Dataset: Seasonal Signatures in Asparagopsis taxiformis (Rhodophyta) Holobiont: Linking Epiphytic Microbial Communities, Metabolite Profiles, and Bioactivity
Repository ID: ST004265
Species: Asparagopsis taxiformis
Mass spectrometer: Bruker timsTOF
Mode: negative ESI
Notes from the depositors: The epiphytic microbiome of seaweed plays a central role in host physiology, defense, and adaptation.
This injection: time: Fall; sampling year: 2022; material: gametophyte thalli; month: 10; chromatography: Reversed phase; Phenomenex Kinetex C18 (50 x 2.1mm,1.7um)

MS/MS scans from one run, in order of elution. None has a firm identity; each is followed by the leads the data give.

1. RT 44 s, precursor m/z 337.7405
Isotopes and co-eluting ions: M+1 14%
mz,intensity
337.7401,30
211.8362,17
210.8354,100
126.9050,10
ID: Likely inorganic or metal-containing ion.

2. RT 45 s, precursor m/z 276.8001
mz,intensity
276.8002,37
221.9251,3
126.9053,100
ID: Likely inorganic or metal-containing ion. This scan alone may not settle the call.

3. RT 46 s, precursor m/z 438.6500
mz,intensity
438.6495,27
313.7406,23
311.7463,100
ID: Likely inorganic or metal-containing ion. This scan alone may not settle the call.

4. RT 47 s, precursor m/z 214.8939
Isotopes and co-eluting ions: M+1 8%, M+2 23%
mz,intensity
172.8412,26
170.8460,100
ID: Likely inorganic or metal-containing ion. This scan alone may not settle the call.

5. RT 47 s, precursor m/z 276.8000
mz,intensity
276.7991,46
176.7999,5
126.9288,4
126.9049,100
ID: Likely inorganic or metal-containing ion. This scan alone may not settle the call.

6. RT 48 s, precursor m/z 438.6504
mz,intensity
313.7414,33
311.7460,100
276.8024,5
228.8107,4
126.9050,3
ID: Likely inorganic or metal-containing ion. This scan alone may not settle the call.

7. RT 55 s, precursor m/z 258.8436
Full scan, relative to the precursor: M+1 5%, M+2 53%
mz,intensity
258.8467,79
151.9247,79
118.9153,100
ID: Likely inorganic or metal-containing ion. This scan alone may not settle the call.

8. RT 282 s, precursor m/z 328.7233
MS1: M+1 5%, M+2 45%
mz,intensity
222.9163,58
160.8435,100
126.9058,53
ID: Likely inorganic or metal-containing ion. This scan alone may not settle the call.
